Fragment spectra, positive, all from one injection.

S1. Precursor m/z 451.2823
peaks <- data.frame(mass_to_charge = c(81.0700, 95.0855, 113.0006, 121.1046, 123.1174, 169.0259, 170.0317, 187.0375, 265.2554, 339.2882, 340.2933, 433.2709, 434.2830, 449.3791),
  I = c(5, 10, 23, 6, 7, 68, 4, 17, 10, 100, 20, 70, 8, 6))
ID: Small ions: 123.1174 C9H15+, 95.0855 C7H11+, 81.0700 C6H9+. No formula scored well. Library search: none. Retention 9.5 min.

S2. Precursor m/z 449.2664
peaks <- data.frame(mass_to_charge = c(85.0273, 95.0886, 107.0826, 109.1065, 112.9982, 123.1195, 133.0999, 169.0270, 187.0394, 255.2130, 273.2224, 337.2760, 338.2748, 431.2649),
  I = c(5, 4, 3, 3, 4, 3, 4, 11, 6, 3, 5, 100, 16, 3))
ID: Tentative composition C22H42O7P+. This scan alone may not settle the call. Estimated probability 0.56. Retention 8.7 min.
Chance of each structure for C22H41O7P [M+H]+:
CCCCCC=CCC=CCCCCCCCC(=O)OCC(O)COP(=O)(O)OC: 0.27
CCCCCC=CCC=CCCCCCCCC(=O)OC(CO)COP(=O)(O)OC (in silico): 0.03
something else: 0.70
Peaks:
169.0270 C4H10O5P+
187.0394 C11H7O3+
273.2224 C19H29O+ (loss of C3H13O6P)
337.2760 C21H37O3+ (loss of CH5O4P)

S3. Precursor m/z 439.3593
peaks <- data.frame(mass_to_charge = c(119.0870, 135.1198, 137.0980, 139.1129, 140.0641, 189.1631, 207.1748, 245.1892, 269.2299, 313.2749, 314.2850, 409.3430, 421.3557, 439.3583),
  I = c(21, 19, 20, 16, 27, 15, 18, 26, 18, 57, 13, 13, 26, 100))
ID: Tentative composition C30H47O2+. This scan alone may not settle the call. Some main peaks are unassigned, so the spectrum may be mixed. Retention 9.4 min.

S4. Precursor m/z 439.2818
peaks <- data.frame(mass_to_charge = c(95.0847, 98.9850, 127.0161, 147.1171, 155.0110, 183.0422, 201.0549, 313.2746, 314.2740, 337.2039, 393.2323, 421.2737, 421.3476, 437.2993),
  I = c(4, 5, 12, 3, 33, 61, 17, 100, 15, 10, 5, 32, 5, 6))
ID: [M+H]+ of C21H43O7P; a weak lead is CCCCCCCCCCCCCCCC(=O)OCC(O)COP(=O)(O)OCC or something close to it. Likely class: Glycerophospholipids. Estimated probability 0.52. Retention 9.5 min.
Chance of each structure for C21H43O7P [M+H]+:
CCCCCCCCCCCCCCCC(=O)OCC(O)COP(=O)(O)OCC: 0.35
CCCCCCCCCCCCCCCC(=O)OCC(O)COP(=O)(OC)OC: 0.09
something else: 0.56
Peaks:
98.9850 H4O4P+
127.0161 C2H8O4P+
155.0110 C3H8O5P+
183.0422 C5H12O5P+
313.2746 C19H37O3+ (loss of C2H7O4P)
421.2737 C21H42O6P+ (loss of H2O)

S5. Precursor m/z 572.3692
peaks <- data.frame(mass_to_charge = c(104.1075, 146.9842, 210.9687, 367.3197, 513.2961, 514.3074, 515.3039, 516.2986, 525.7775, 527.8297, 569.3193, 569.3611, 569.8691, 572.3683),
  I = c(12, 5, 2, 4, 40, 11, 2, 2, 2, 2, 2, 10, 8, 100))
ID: A weak lead: LPC 20:1, C28H56NO7P, [M+Na]+. Estimated probability 0.61. Retention 9.2 min.
Peaks:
104.1075 C5H14NO+
146.9842 C4H4O4P+
367.3197 C21H44NaO3+
513.2961 C25H47NaO7P+ (loss of C3H9N)

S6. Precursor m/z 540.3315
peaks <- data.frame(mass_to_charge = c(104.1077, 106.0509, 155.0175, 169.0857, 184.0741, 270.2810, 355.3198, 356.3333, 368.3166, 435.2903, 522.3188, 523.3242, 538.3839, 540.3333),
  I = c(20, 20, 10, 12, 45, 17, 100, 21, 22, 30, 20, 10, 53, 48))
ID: The ion is C25H51NO9P+. Retention 9.4 min.

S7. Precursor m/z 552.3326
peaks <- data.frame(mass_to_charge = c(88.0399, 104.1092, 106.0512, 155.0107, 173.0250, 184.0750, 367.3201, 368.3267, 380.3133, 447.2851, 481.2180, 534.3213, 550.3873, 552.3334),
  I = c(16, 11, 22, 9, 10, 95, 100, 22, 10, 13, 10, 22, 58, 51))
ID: Small ions: 106.0512 C3H8NO3+, 88.0399 C3H6NO2+. No formula scored well. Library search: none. Retention 9.1 min.

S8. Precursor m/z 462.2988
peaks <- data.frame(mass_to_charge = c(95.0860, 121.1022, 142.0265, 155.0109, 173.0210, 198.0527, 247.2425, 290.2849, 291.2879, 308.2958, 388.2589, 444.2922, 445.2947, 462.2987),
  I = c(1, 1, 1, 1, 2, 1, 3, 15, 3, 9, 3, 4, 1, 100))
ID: Likely the lipid LPE O-18:3 (C23H44NO6P, [M+H]+). Estimated probability 0.87. Retention 8.1 min.
Peaks:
95.0860 C7H11+
121.1022 C9H13+
142.0265 C2H9NO4P+
155.0109 C3H8O5P+
173.0210 C3H10O6P+
198.0527 C5H13NO5P+
247.2425 C18H31+
290.2849 C20H36N+ (loss of C3H9O6P)
308.2958 C20H38NO+ (loss of C3H7O5P)
444.2922 C23H43NO5P+ (loss of H2O)
462.2987 C23H45NO6P+ precursor

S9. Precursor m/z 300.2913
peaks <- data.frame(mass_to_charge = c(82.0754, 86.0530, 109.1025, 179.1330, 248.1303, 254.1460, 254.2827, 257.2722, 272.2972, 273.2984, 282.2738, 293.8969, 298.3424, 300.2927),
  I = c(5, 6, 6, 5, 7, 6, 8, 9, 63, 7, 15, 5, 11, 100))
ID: Tentative composition C18H38NO2+. Likely class: Carboxylic acids and derivatives. Estimated probability 0.84. Retention 9.8 min.
Peaks:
109.1025 C8H13+ (loss of C10H25NO2)
272.2972 C17H38NO+ (loss of CO)
300.2927 C18H38NO2+ precursor

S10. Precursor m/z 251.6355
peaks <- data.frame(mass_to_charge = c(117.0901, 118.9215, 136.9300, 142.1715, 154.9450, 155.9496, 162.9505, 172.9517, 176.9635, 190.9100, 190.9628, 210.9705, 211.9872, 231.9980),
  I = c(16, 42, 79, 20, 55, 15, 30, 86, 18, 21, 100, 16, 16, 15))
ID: Reads as inorganic or metal-containing ion. Estimated probability 0.80. Retention 8.6 min.

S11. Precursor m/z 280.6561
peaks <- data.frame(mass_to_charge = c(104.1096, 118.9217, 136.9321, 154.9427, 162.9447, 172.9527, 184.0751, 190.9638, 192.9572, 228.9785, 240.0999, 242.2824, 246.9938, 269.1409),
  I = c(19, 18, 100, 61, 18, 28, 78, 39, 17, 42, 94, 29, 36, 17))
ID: Reads as inorganic or metal-containing ion. This scan alone may not settle the call. Estimated probability 0.78. Retention 8.3 min.

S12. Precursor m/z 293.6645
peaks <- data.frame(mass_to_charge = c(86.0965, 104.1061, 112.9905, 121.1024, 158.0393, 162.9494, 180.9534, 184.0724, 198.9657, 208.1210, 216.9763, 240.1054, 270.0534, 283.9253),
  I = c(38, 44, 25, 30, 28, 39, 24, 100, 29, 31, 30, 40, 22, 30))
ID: Small ions: 86.0965 C5H12N+. No formula scored well. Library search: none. Retention 8.7 min.

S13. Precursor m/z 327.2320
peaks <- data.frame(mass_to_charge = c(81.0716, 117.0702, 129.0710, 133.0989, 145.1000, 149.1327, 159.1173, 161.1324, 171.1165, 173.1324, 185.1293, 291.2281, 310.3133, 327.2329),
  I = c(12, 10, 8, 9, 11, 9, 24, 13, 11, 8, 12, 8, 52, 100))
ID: Tentative composition C22H31O2+. Retention 8.5 min.

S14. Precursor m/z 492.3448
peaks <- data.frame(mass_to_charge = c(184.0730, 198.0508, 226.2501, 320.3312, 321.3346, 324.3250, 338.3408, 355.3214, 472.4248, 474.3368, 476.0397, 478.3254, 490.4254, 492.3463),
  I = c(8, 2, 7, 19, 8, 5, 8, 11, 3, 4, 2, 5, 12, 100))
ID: Tentative composition C25H51NO6P+. This scan alone may not settle the call. Retention 9.3 min.

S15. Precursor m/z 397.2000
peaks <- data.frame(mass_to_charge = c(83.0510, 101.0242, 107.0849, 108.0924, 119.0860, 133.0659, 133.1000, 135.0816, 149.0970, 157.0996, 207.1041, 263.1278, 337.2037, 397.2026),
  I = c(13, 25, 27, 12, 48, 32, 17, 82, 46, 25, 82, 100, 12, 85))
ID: Small ions: 149.0970 C10H13O+, 135.0816 C9H11O+, 119.0860 C9H11+, 101.0242 C4H5O3+. No formula scored well. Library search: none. Retention 8.8 min.

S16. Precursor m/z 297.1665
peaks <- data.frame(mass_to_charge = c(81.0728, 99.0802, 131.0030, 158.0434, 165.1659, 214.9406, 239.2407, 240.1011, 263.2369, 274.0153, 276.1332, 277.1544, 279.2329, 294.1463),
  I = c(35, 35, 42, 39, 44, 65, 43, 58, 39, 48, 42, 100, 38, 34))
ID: No formula scored well. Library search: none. Retention 8.3 min.

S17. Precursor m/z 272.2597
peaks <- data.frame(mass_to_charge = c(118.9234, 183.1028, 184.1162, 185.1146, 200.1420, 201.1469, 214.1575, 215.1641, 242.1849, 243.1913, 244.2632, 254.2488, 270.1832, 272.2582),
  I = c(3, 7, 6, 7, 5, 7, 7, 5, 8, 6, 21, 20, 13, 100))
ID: Tentative composition C16H34NO2+. Retention 8.7 min.

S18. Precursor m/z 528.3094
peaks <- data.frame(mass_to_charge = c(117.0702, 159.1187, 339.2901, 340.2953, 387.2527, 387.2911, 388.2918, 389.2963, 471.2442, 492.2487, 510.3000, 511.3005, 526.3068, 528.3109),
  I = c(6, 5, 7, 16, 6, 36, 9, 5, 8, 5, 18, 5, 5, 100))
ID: Tentative composition C27H47NO7P+. Estimated probability 0.84. Retention 8.1 min.
Peaks:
117.0702 C9H9+
159.1187 C12H15+
339.2901 C21H39O3+ (loss of C6H8NO4P)
387.2527 C17H40O7P+ (loss of C10H7N)
387.2911 C25H39O3+ (loss of C2H8NO4P)
510.3000 C27H45NO6P+ (loss of H2O)

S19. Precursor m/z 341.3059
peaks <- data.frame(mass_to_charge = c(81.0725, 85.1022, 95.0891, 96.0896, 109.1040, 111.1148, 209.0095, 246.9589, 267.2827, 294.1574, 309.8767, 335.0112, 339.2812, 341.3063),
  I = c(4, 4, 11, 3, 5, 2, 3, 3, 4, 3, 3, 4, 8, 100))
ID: Tentative composition C21H41O3+. Retention 8.7 min.

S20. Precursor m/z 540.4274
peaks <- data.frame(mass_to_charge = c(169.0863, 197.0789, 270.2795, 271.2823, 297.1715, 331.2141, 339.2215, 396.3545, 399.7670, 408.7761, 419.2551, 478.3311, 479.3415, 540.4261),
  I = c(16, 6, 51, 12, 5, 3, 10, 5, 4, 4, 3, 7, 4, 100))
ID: Tentative composition C31H58NO6+. Estimated probability 0.55. Retention 9.7 min.
Peaks:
169.0863 C9H13O3+
270.2795 C17H36NO+
297.1715 C16H25O5+
331.2141 C17H31O6+
540.4261 C31H58NO6+ precursor

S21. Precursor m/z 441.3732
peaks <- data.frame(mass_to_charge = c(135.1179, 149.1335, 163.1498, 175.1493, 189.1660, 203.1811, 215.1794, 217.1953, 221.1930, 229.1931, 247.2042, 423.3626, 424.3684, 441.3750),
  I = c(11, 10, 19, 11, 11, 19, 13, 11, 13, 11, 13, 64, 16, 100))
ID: [M+H]+ of C30H48O2; a weak lead is Soyaspongenol C, CC1(C)C=CC2(C)CCC3(C)C(=CCC4C5(C)CCC(O)C(C)(CO)C5CCC43C)C2C1 or something close to it. Likely class: Prenol lipids. Estimated probability 0.57. Retention 9.2 min.
Chance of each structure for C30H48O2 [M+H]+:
Soyaspongenol C, CC1(C)C=CC2(C)CCC3(C)C(=CCC4C5(C)CCC(O)C(C)(CO)C5CCC43C)C2C1: 0.27
CC1(C)CCC23CCC4(C)C(CCC5C6(C)CC(=O)CC(C)(C)C6CCC54C)C2C1OC3: 0.11
allobetulone, CC1(C)CCC23CCC4(C)C(CCC5C6(C)CCC(=O)C(C)(C)C6CCC54C)C2C1OC3: 0.08
something else: 0.54
Peaks:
135.1179 C10H15+
149.1335 C11H17+
163.1498 C12H19+
175.1493 C13H19+
189.1660 C14H21+
203.1811 C15H23+
217.1953 C16H25+
423.3626 C30H47O+ (loss of H2O)
441.3750 C30H49O2+ precursor

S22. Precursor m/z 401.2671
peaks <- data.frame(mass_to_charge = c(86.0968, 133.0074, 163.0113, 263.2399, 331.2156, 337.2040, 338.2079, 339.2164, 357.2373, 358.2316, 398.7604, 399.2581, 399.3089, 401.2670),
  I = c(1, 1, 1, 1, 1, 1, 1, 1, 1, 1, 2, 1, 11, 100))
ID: The ion is C23H38NaO4+. Another ion of the same compound would help confirm this. Retention 9.6 min.

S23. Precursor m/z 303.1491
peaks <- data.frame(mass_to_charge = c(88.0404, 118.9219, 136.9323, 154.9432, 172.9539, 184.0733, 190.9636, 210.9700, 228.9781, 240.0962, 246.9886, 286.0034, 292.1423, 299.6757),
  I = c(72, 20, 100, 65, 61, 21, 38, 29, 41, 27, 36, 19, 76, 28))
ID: Small ions: 88.0404 C3H6NO2+. No formula scored well. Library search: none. Retention 8.9 min.

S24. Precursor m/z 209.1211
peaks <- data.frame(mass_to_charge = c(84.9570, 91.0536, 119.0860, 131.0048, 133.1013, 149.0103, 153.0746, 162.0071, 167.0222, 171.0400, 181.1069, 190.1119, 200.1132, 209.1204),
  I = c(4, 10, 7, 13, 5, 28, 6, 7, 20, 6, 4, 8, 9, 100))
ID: No formula scored well. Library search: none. Retention 9.6 min.

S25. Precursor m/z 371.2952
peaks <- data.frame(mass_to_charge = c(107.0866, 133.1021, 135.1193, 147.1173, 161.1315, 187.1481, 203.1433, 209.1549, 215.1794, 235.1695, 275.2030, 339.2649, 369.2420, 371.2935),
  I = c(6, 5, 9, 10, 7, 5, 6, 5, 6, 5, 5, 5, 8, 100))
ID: Small ions: 147.1173 C11H15+, 133.1021 C10H13+, 107.0866 C8H11+. No formula scored well. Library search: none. Retention 8.7 min.

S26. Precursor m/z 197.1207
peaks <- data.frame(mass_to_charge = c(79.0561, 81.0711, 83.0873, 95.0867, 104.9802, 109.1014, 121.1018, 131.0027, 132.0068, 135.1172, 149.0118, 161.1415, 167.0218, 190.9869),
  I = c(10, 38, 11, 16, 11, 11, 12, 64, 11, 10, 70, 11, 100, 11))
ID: No formula scored well. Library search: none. Retention 9.6 min.

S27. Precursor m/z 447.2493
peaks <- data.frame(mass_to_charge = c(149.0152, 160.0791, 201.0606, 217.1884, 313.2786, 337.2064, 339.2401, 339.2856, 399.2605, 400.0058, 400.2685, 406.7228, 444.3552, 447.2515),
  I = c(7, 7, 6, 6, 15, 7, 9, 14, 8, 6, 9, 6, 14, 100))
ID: The ion is C20H41NaO7P+. Another ion of the same compound would help confirm this. Retention 9.3 min.

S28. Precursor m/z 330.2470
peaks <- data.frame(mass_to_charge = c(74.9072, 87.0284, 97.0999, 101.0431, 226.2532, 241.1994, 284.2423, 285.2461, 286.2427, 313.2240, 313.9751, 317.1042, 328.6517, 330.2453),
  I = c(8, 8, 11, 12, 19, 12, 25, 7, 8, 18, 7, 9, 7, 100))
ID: Mass differences fit CH2O2 to 284.2423. No formula scored well. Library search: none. Retention 8.8 min.

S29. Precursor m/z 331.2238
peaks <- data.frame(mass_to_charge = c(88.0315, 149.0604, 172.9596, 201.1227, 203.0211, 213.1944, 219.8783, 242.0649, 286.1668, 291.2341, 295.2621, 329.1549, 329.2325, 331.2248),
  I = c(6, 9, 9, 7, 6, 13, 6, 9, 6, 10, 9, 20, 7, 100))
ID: Tentative composition C19H32NaO3+. Another ion of the same compound would help confirm this. Retention 9.8 min.

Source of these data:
Organism or sample type: Mus musculus
Mass spectrometer: maXis
Material: colon
Treatment: saline, Streptococcus
Data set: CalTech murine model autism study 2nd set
